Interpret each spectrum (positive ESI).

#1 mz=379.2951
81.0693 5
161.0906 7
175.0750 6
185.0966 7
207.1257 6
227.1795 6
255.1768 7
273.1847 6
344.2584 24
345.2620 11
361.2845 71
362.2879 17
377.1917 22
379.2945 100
Ion formula probably C22H39N2O3+. Elutes at 4.2 min.
Peak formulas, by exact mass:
- m/z 81.0693 C6H9+
- m/z 161.0906 C6H13N2O3+
- m/z 175.0750 C11H11O2+
- m/z 344.2584 C22H34NO2+
- m/z 361.2845 C22H37N2O2+
- m/z 379.2945 C22H39N2O3+ precursor

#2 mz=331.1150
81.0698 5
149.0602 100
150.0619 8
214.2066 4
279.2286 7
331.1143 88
Ion formula probably C16H20NaO6+. This scan alone may not settle the call. Elutes at 4.1 min.
Peak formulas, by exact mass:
- m/z 81.0698 C6H9+
- m/z 149.0602 C9H9O2+
- m/z 331.1143 C16H20NaO6+ precursor

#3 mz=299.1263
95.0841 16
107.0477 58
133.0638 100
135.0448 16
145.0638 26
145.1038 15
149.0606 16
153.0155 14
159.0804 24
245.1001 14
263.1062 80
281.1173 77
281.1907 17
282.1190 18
Tentatively Enterolactone, O=C1OCC(Cc2cccc(O)c2)C1Cc1cccc(O)c1 (C18H18O4, [M+H]+). Class: Furanoid lignans. Elutes at 3.9 min.
Structure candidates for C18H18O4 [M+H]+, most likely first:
- Enterolactone, O=C1OCC(Cc2cccc(O)c2)C1Cc1cccc(O)c1: 0.56
- 3,4-bis[(4-hydroxyphenyl)methyl]oxolan-2-one, O=C1OCC(Cc2ccc(O)cc2)C1Cc1ccc(O)cc1: 0.04
- not listed: 0.40
Peak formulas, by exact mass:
- m/z 133.0638 C9H9O+
- m/z 145.0638 C10H9O+
- m/z 159.0804 C11H11O+
- m/z 263.1062 C18H15O2+
- m/z 281.1173 C18H17O3+

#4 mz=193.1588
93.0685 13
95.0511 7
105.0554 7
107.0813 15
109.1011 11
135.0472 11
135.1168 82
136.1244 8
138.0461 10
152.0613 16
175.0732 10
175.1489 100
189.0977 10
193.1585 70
Ion formula C13H21O+; adduct and structure open. This scan alone may not settle the call. Elutes at 3.7 min.

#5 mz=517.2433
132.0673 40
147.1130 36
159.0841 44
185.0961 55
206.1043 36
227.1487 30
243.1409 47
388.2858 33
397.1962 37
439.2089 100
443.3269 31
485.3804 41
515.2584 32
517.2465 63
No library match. No formula scored well. Elutes at 4.2 min.

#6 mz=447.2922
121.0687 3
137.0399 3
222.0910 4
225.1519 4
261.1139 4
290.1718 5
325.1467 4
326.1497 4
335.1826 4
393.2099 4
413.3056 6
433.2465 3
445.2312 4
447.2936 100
Ion formula probably C21H44NaO8+. This ion alone may not settle the call. Elutes at 4.0 min.

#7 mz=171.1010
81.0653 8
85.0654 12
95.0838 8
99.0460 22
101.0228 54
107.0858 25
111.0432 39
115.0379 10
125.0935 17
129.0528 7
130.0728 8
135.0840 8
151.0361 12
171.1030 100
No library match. Tentative formulas, best first: C9H15O3+ (32% of fragment height). Mass differences fit C3H6 to 129.0528, C4H8 to 115.0379, CH2O2 + H2O to 107.0858. By mass alone: 115.0379 C5H7O3+, 107.0858 C8H11+, 101.0228 C4H5O3+. Elutes at 3.9 min.

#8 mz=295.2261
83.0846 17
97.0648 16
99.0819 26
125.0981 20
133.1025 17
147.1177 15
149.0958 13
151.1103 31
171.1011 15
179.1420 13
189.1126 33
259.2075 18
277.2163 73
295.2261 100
Ion formula C18H31O3+; adduct and structure open. Elutes at 4.0 min.

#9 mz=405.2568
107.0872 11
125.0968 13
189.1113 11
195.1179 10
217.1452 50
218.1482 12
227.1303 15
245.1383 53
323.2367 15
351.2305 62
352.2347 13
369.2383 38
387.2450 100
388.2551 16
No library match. No formula scored well. Mass differences fit H2O to 387.2450. Elutes at 4.0 min.

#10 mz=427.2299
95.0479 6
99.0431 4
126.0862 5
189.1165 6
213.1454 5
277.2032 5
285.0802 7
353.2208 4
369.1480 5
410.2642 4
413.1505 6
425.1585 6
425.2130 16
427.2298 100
Ion formula probably C20H36NaO8+. This ion alone may not settle the call. Elutes at 4.0 min.

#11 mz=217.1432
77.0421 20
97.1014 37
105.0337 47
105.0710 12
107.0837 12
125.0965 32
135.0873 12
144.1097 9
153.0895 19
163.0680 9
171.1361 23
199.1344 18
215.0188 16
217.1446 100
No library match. No formula scored well. By mass alone: 125.0965 C8H13O+, 97.1014 C7H13+. Elutes at 4.2 min.

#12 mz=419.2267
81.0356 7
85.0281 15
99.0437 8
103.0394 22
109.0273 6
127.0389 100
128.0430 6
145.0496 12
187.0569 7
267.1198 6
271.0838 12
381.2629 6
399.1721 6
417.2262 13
Ion formula probably C20H35O9+. Elutes at 3.8 min.
Peak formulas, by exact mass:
- m/z 85.0281 C4H5O2+
- m/z 99.0437 C5H7O2+
- m/z 103.0394 C4H7O3+
- m/z 109.0273 C6H5O2+
- m/z 127.0389 C6H7O3+
- m/z 145.0496 C6H9O4+

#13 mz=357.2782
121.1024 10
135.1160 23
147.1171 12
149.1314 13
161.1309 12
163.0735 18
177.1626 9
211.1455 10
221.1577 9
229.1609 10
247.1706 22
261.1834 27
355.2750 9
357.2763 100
Ion formula C24H37O2+; adduct and structure open. Elutes at 4.2 min.

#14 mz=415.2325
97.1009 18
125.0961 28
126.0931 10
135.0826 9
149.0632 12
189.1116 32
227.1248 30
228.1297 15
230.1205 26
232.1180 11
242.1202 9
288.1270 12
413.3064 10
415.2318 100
Ion formula C21H35O8+; adduct and structure open. This scan alone may not settle the call. Elutes at 4.2 min.

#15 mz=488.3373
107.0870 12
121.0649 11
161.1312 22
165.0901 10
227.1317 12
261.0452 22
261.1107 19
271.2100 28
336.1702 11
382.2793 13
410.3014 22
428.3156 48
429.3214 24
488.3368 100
Ion formula C29H46NO5+; adduct and structure open. Elutes at 4.2 min.

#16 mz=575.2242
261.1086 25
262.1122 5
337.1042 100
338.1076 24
Ion formula probably C31H36NaO9+. Elutes at 3.8 min.
Peak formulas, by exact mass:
- m/z 261.1086 C13H18NaO4+
- m/z 337.1042 C18H18NaO5+

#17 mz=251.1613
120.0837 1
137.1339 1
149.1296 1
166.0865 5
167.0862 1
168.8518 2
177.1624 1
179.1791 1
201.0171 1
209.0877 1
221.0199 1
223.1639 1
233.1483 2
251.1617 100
Ion formula probably C13H24NaO3+. This scan alone may not settle the call. Elutes at 3.7 min.

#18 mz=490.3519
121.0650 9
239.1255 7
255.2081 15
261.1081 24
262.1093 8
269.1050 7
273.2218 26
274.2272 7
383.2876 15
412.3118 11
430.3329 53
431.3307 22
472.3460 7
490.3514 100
Ion formula probably C29H48NO5+. Elutes at 4.0 min.

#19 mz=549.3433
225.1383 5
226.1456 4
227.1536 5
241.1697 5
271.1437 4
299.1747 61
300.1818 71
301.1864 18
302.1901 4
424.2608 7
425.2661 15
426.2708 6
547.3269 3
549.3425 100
C32H45N4O4+; most likely C32H44N4O4 as [M+H]+. No structure assigned. Class: Tetrapyrroles and derivatives. This scan alone may not settle the call. Elutes at 3.9 min.
Peak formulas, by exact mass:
- m/z 225.1383 C15H17N2+
- m/z 227.1536 C15H19N2+
- m/z 241.1697 C16H21N2+
- m/z 271.1437 C16H19N2O2+
- m/z 299.1747 C18H23N2O2+
- m/z 300.1818 C18H24N2O2+•
- m/z 424.2608 C30H34NO+
- m/z 549.3425 C32H45N4O4+ precursor

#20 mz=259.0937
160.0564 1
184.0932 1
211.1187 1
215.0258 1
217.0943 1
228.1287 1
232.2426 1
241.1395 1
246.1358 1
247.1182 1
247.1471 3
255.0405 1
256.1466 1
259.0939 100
Ion formula probably C13H16NaO4+. This scan alone may not settle the call. Elutes at 4.1 min.

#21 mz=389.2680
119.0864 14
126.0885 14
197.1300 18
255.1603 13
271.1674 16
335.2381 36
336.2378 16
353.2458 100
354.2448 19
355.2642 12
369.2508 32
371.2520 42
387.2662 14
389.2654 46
Ion formula C24H37O4+; adduct and structure open. Elutes at 4.2 min.

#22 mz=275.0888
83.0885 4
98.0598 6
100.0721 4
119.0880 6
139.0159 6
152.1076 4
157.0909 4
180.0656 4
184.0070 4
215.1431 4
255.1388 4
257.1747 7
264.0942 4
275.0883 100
Ion formula probably C13H16NaO5+. This ion alone may not settle the call. Elutes at 4.1 min.

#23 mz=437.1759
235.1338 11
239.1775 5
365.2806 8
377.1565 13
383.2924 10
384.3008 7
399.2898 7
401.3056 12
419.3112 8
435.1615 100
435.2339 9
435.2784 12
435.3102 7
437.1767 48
Ion formula probably C20H30NaO9+. This scan alone may not settle the call. Elutes at 4.1 min.

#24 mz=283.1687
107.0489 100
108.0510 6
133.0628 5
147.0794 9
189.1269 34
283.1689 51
C19H23O2+; most likely C19H22O2 as [M+H]+. No structure assigned. This scan alone may not settle the call. Elutes at 4.2 min.
Peak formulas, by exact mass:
- m/z 107.0489 C7H7O+
- m/z 147.0794 C10H11O+
- m/z 189.1269 C13H17O+
- m/z 283.1689 C19H23O2+ precursor

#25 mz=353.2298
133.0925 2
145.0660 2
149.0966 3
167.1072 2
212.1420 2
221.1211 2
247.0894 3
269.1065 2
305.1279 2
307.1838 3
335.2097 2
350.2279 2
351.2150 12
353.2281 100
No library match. No formula scored well. Elutes at 4.0 min.

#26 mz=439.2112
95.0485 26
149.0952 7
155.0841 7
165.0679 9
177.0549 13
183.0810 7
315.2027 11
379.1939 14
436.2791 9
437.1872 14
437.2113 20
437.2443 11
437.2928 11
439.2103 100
Ion formula probably C26H31O6+. Elutes at 4.1 min.

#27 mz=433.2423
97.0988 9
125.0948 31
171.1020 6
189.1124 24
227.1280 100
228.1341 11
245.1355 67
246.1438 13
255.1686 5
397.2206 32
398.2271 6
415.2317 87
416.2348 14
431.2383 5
Ion formula probably C21H37O9+. Elutes at 4.2 min.
Peak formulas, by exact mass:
- m/z 125.0948 C8H13O+
- m/z 171.1020 C9H15O3+
- m/z 189.1124 C9H17O4+
- m/z 227.1280 C12H19O4+
- m/z 397.2206 C21H33O7+
- m/z 415.2317 C21H35O8+

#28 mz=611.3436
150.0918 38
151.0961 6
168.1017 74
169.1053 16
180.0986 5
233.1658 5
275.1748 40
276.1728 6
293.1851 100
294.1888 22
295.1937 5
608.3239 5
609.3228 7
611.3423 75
C33H47N4O7+; most likely C33H46N4O7 as [M+H]+. No structure assigned. Class: Tetrapyrroles and derivatives. Elutes at 4.1 min.
Peak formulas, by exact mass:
- m/z 150.0918 C9H12NO+
- m/z 168.1017 C9H14NO2+
- m/z 275.1748 C16H23N2O2+
- m/z 276.1728 C20H22N+
- m/z 293.1851 C16H25N2O3+
- m/z 611.3423 C33H47N4O7+ precursor

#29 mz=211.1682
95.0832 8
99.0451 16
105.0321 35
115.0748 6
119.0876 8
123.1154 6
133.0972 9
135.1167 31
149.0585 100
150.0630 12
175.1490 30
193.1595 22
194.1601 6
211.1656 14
Ion formula C13H23O2+; adduct and structure open. This scan alone may not settle the call. Elutes at 3.8 min.

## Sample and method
Organism: Homo sapiens
Instrument: maXis
Study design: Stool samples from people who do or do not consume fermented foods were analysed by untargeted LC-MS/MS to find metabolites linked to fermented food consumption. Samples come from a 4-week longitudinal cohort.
Material: feces
Project: Danone fermentation study
MassIVE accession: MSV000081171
